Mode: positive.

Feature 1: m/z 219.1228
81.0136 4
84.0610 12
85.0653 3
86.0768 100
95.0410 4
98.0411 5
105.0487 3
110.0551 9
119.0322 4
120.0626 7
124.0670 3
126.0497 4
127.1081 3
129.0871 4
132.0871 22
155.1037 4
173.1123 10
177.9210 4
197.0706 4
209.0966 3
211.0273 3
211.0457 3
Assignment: Tentative composition C10H19O5+. The call may need more than this one scan. Much of the strong signal is not assigned to this ion. RT 1.1 min.

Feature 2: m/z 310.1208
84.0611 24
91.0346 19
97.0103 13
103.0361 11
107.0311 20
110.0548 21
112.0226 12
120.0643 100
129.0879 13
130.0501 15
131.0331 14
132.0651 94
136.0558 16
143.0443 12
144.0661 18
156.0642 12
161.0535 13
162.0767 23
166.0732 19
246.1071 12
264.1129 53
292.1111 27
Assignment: Neutral losses: H2O to 292.1111. By mass alone: 144.0661 C6H10NO3+, 143.0443 C5H7N2O3+, 132.0651 C5H10NO3+, 130.0501 C5H8NO3+. RT 1.1 min.

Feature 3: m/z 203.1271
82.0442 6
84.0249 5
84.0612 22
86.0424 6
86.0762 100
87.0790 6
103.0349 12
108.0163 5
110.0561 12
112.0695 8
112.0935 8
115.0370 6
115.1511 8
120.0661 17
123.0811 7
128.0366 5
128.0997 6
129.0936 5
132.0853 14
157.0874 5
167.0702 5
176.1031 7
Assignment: Unknown. RT 1.1 min.

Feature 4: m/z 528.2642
110.0516 32
129.0850 23
173.0797 15
194.1032 31
230.1296 64 C13H16N3O+
234.1131 100 C13H16NO3+
235.1158 23
244.1542 22
248.1380 67 C13H18N3O2+
249.1434 17
251.1407 24 C16H17N3+•
253.1218 27 C17H17O2+
301.1579 22
329.1540 16
331.1698 33
341.1513 19
342.2162 17 C20H28N3O2+
359.1666 30
367.2074 17 C15H31N2O8+
377.1773 20 C15H27N3O8+•
444.2189 23 C19H32N4O8+•
474.2292 15 C20H34N4O9+•
Assignment: Tentative composition C23H38N5O9+. This scan alone may not settle the call. RT 1.2 min.
Ranked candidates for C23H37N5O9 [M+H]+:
CC(C)CC(NCC(=O)C(O)C(O)C(O)CO)C(=O)NC(Cc1cnc[nH]1)C(=O)N1CCCC1C(=O)O (in silico) (11%)
other (89%)

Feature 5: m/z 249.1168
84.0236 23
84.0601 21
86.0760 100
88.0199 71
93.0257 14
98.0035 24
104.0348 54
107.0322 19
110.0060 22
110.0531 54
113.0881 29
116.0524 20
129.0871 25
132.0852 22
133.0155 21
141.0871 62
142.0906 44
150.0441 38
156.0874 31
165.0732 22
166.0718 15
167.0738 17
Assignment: Not annotated. RT 1.2 min.

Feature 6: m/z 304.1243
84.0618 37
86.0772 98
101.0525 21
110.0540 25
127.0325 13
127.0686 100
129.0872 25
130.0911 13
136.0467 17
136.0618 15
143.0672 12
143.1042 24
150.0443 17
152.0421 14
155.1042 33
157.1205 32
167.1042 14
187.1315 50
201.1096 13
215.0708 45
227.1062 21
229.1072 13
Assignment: Unknown. RT 1.2 min.

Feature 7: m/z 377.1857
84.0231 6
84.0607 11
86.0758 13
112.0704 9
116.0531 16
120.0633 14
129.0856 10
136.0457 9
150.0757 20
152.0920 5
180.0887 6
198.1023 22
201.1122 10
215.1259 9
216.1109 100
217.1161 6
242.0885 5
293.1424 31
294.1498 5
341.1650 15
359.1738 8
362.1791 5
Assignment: Neutral losses: 2 H2O to 341.1650. Ranked ion formulas (unconfirmed): C15H29N4O5S+, score 0.09. RT 1.2 min.

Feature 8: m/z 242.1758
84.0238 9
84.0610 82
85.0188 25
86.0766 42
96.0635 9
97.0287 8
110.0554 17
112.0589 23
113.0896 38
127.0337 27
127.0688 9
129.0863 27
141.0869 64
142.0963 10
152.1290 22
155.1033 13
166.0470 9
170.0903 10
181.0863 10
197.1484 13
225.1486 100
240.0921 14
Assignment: Tentative composition C13H24NO3+. Much of the strong signal is not assigned to this ion. RT 1.3 min.

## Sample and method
Mass spectrometer: maXis
Sample metadata: strain: Peptoniphilus lacrimalis DNF00528; run type: medium control; medium: reinforced clostridial medium with bile salts; method: polar C18 reverse phase, positive ESI, maXis Q-ToF; extract: methanol; time: 72 h anaerobic incubation
Dataset: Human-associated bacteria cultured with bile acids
